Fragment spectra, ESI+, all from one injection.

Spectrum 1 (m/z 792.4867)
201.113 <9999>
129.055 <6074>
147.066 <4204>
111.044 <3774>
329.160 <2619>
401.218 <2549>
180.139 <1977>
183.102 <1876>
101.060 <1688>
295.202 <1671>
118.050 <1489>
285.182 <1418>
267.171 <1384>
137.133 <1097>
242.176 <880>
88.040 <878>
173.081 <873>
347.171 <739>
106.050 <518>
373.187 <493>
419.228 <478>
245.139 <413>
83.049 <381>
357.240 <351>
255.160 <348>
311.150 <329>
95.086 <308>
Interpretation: Small ions: 137.133 C10H17+, 129.055 C6H9O3+, 118.050 C4H8NO3+, 111.044 C6H7O2+, 106.050 C3H8NO3+, 101.060 C5H9O2+, 88.040 C3H6NO2+. Formula: undetermined. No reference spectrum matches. Retention time: 5.2 min.

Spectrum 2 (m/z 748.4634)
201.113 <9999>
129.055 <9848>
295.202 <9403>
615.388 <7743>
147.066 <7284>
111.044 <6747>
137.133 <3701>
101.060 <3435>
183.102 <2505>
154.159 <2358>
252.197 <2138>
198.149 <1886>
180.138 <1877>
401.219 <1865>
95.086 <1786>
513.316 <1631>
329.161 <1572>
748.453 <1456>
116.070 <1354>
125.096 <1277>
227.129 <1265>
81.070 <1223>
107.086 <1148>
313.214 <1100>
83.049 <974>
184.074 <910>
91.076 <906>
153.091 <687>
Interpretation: Small ions: 154.159 C10H20N+, 137.133 C10H17+, 129.055 C6H9O3+, 116.070 C5H10NO2+, 111.044 C6H7O2+, 107.086 C8H11+, 95.086 C7H11+, 91.076 C4H11O2+, 83.049 C5H7O+, 81.070 C6H9+. Formula: undetermined. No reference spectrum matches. Retention time: 5.2 min.

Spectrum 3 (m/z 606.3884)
115.076 <9999> (C6H11O2+)
125.096 <4467>
606.397 <3896>
227.128 <2932> (C12H19O4+)
97.101 <2632> (C7H13+)
189.112 <2142> (C9H17O4+)
387.239 <1950> (C20H35O7+)
107.086 <1946> (C8H11+)
213.112 <1803> (C11H17O4+)
83.086 <1711> (C6H11+)
109.101 <1582> (C8H13+)
81.070 <1372> (C6H9+)
93.070 <1267> (C7H9+)
97.065 <1256> (C6H9O+)
79.054 <1239> (C6H7+)
119.086 <1102> (C9H11+)
175.097 <940> (C8H15O4+)
121.101 <918>
133.101 <832> (C10H13+)
245.138 <811> (C12H21O5+)
95.086 <809> (C7H11+)
571.345 <783>
153.091 <767> (C9H13O2+)
95.049 <751> (C6H7O+)
135.080 <708> (C9H11O+)
189.128 <698> (C13H17O+)
99.044 <683> (C5H7O2+)
109.065 <679> (C7H9O+)
Interpretation: C30H56NO11+; most likely C30H52O11 as [M+NH4]+. No structure assigned. This scan alone may not settle the call. Retention time: 5.5 min.
Structure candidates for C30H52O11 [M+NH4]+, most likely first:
O=C(O)CCCCCOC(=O)CCCCCOC(=O)CCCCCOC(=O)CCCCCOC(=O)CCCCCO (in silico) (10%)
something else (90%)

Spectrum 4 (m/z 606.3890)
125.096 <9999>
189.113 <8085> (C9H17O4+)
227.128 <7265> (C12H19O4+)
97.101 <6205> (C7H13+)
139.112 <5351> (C9H15O+)
203.128 <4990> (C10H19O4+)
241.144 <4038> (C13H21O4+)
401.254 <3674> (C21H37O7+)
121.101 <3327>
383.244 <3227> (C21H35O6+)
429.248 <3169> (C22H37O8+)
553.339 <3152> (C30H49O9+)
571.350 <2990> (C30H51O10+)
81.070 <2390> (C6H9+)
387.239 <2253> (C20H35O7+)
107.086 <2176> (C8H11+)
153.092 <2134> (C9H13O2+)
606.390 <2096> (precursor)
245.139 <1852> (C12H21O5+)
369.227 <1821> (C20H33O6+)
83.086 <1789> (C6H11+)
171.102 <1533> (C9H15O3+)
93.070 <1483> (C7H9+)
95.086 <1473> (C7H11+)
79.054 <1448> (C6H7+)
411.240 <1272>
143.107 <1158> (C8H15O2+)
83.049 <1121> (C5H7O+)
Interpretation: Best ion formula, uncertain: C30H56NO11+. Retention time: 5.3 min.

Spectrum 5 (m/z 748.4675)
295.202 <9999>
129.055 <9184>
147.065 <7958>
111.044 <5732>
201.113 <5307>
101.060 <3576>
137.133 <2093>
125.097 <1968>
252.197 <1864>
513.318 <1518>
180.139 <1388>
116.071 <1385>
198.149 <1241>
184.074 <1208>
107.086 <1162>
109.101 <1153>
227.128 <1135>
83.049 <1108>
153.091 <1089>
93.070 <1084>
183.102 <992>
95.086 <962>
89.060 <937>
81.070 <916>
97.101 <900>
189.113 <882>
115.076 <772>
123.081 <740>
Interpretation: Small ions: 137.133 C10H17+, 129.055 C6H9O3+, 123.081 C8H11O+, 116.071 C5H10NO2+, 115.076 C6H11O2+, 111.044 C6H7O2+, 109.101 C8H13+, 107.086 C8H11+, 101.060 C5H9O2+, 97.101 C7H13+, 95.086 C7H11+, 93.070 C7H9+, 89.060 C4H9O2+, 83.049 C5H7O+, 81.070 C6H9+. Formula: undetermined. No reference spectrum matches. Retention time: 5.2 min.

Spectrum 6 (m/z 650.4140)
115.076 <9999> (C6H11O2+)
159.102 <5458> (C8H15O3+)
273.170 <1487> (C14H25O5+)
141.091 <1385> (C8H13O2+)
97.065 <1299> (C6H9O+)
229.143 <476> (C12H21O4+)
255.159 <404> (C14H23O4+)
387.238 <388>
99.044 <337>
501.306 <313>
Interpretation: C32H60NO12+; most likely C32H56O12 as [M+NH4]+. No structure assigned. Retention time: 5.5 min.

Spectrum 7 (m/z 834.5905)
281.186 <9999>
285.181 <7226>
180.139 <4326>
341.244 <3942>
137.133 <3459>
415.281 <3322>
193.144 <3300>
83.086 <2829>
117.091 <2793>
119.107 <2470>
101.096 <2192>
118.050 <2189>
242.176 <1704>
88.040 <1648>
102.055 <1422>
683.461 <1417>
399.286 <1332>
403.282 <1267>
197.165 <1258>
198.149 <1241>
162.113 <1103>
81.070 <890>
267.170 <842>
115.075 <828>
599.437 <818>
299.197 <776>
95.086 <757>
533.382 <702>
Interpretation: Small ions: 137.133 C10H17+, 119.107 C6H15O2+, 118.050 C4H8NO3+, 102.055 C4H8NO2+, 101.096 C6H13O+, 95.086 C7H11+, 88.040 C3H6NO2+, 83.086 C6H11+, 81.070 C6H9+. Formula: undetermined. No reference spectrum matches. Retention time: 5.5 min.

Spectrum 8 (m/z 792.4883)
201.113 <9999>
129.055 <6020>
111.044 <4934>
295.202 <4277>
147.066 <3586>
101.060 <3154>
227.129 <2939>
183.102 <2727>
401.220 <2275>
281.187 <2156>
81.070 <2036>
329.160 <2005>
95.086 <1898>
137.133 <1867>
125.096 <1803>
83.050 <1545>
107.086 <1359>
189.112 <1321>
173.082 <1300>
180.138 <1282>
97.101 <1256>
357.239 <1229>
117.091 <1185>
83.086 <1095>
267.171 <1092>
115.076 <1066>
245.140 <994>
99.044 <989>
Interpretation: Small ions: 137.133 C10H17+, 129.055 C6H9O3+, 117.091 C6H13O2+, 115.076 C6H11O2+, 111.044 C6H7O2+, 107.086 C8H11+, 101.060 C5H9O2+, 99.044 C5H7O2+, 97.101 C7H13+, 95.086 C7H11+, 83.086 C6H11+, 83.050 C5H7O+, 81.070 C6H9+. Formula: undetermined. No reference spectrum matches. Retention time: 5.3 min.

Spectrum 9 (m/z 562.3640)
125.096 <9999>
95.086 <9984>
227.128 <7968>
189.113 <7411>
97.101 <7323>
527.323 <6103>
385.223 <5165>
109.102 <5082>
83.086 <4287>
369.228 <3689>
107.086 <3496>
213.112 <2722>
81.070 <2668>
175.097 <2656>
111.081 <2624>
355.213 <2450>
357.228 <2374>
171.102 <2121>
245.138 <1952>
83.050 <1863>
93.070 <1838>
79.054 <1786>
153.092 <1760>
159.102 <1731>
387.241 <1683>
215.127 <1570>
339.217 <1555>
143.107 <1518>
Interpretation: Small ions: 171.102 C9H15O3+, 143.107 C8H15O2+, 111.081 C7H11O+, 109.102 C8H13+, 107.086 C8H11+, 97.101 C7H13+, 95.086 C7H11+, 93.070 C7H9+, 83.086 C6H11+, 83.050 C5H7O+, 81.070 C6H9+, 79.054 C6H7+. Formula: undetermined. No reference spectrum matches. Retention time: 5.3 min.

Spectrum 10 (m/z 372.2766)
93.070 <9999> (C7H9+)
125.096 <5717>
143.107 <4975> (C8H15O2+)
149.097 <4538> (C10H13O+)
151.112 <4340> (C10H15O+)
107.086 <3974> (C8H11+)
269.268 <3049>
309.206 <2802> (C18H29O4+)
91.054 <2695> (C7H7+)
95.086 <2208> (C7H11+)
179.107 <2009> (C11H15O2+)
111.081 <1968> (C7H11O+)
121.065 <1950> (C8H9O+)
81.070 <1814> (C6H9+)
97.102 <1706> (C7H13+)
133.102 <1606> (C10H13+)
85.065 <1588> (C5H9O+)
273.185 <1538> (C18H25O2+)
109.101 <1528> (C8H13+)
139.112 <1515> (C9H15O+)
83.086 <1319> (C6H11+)
95.049 <1313> (C6H7O+)
181.123 <1219> (C11H17O2+)
291.197 <1193> (C18H27O3+)
134.072 <1087>
123.080 <1062> (C8H11O+)
268.264 <1041> (C17H34NO+)
109.065 <961> (C7H9O+)
Interpretation: C20H38NO5+; most likely C20H34O5 as [M+NH4]+. No structure assigned. This scan alone may not settle the call. Retention time: 5.3 min.

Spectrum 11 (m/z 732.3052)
177.055 <9999> (C10H9O3+)
145.029 <4567> (C9H5O2+)
137.060 <1597> (C8H9O2+)
117.034 <912> (C8H5O+)
137.133 <435> (C10H17+)
180.139 <406> (C11H18NO+)
599.439 <391>
203.107 <384>
341.245 <382>
83.086 <350>
89.039 <318>
149.060 <316>
189.091 <304>
Interpretation: Tentatively COc1cc(C=CC(=O)OCC(Cc2ccc(O)c(OC)c2)C(COC(=O)C=Cc2ccc(O)c(OC)c2)Cc2ccc(O)c(OC)c2)ccc1O (C40H42O12, [M+NH4]+). Retention time: 5.3 min.
Structure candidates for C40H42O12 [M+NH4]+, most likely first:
COc1cc(C=CC(=O)OCC(Cc2ccc(O)c(OC)c2)C(COC(=O)C=Cc2ccc(O)c(OC)c2)Cc2ccc(O)c(OC)c2)ccc1O (63%)
COc1ccc(C=CC(=O)OCC(Cc2ccc(O)c(OC)c2)C(COC(=O)C=Cc2ccc(O)c(OC)c2)Cc2ccc(O)c(OC)c2)cc1O (7%)
something else (30%)

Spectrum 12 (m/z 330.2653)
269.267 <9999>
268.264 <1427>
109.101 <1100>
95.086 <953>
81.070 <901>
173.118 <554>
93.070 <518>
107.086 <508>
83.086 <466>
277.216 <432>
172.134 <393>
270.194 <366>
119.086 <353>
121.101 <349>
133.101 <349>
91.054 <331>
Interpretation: C18H36NO4+; most likely C18H32O4 as [M+NH4]+. No structure assigned. Some main peaks are unassigned, so the spectrum may be mixed. Retention time: 5.3 min.

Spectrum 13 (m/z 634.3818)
227.128 <9999> (C12H19O4+)
125.096 <7397>
189.113 <6108> (C9H17O4+)
429.249 <5502> (C22H37O8+)
241.144 <5454> (C13H21O4+)
97.101 <5351> (C7H13+)
411.239 <5351> (C22H35O7+)
203.128 <3742> (C10H19O4+)
139.112 <3715> (C9H15O+)
581.332 <2722> (C31H49O10+)
397.222 <2663> (C21H33O7+)
121.101 <2411>
599.343 <2355> (C31H51O11+)
153.091 <2304> (C9H13O2+)
415.233 <2176> (C21H35O8+)
107.086 <1882> (C8H11+)
171.102 <1753> (C9H15O3+)
81.070 <1363> (C6H9+)
93.070 <1328> (C7H9+)
83.086 <1305> (C6H11+)
245.139 <1245> (C12H21O5+)
563.322 <1218> (C31H47O9+)
135.081 <1059> (C9H11O+)
79.054 <994> (C6H7+)
393.227 <856>
143.107 <839> (C8H15O2+)
95.086 <763> (C7H11+)
259.155 <644> (C13H23O5+)
Interpretation: Best ion formula, uncertain: C31H56NO12+. Retention time: 5.4 min.

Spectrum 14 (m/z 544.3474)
93.070 <9999> (C7H9+)
107.086 <6367> (C8H11+)
133.102 <5380> (C10H13+)
99.044 <4563> (C5H7O2+)
147.117 <3925> (C11H15+)
83.050 <3581> (C5H7O+)
81.070 <3149> (C6H9+)
125.096 <3127>
123.081 <2820> (C8H11O+)
95.086 <2676> (C7H11+)
165.128 <2654> (C11H17O+)
151.112 <2629> (C10H15O+)
149.097 <2512> (C10H13O+)
109.065 <2467> (C7H9O+)
97.065 <2455> (C6H9O+)
85.065 <2435> (C5H9O+)
153.092 <2361> (C9H13O2+)
121.101 <2323>
95.049 <2304> (C6H7O+)
105.070 <2270> (C8H9+)
109.101 <2231> (C8H13+)
79.054 <2193> (C6H7+)
91.054 <1971> (C7H7+)
101.060 <1930> (C5H9O2+)
119.086 <1892> (C9H11+)
167.107 <1850> (C10H15O2+)
131.086 <1804> (C10H11+)
127.075 <1551> (C7H11O2+)
Interpretation: Best ion formula, uncertain: C28H50NO9+. Another ion of the same compound would help confirm this. Retention time: 5.3 min.

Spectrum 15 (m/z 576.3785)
125.096 <9999>
189.112 <8598> (C9H17O4+)
227.128 <8451> (C12H19O4+)
109.101 <7265> (C8H13+)
97.101 <6996> (C7H13+)
399.238 <6450> (C21H35O7+)
541.338 <6103> (C29H49O9+)
369.228 <5781> (C20H33O6+)
107.086 <2737> (C8H11+)
371.244 <2707> (C20H35O6+)
83.086 <2497> (C6H11+)
387.239 <2256> (C20H35O7+)
173.118 <2193> (C9H17O3+)
245.138 <1969> (C12H21O5+)
229.144 <1844> (C12H21O4+)
153.091 <1697> (C9H13O2+)
171.102 <1676> (C9H15O3+)
95.086 <1385> (C7H11+)
155.107 <1337> (C9H15O2+)
79.055 <1257> (C6H7+)
353.234 <1255> (C20H33O5+)
81.070 <1222> (C6H9+)
143.107 <1197> (C8H15O2+)
119.086 <1006> (C9H11+)
93.070 <993> (C7H9+)
135.081 <967> (C9H11O+)
523.324 <930>
83.049 <869> (C5H7O+)
Interpretation: Best ion formula, uncertain: C29H54NO10+. Retention time: 5.5 min.

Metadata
Source given for the study: Homo sapiens
MS platform: Q Exactive
Setting: house
Material: surface swab
Extract: ethanol
Project: Homechem LCMS data
Tags: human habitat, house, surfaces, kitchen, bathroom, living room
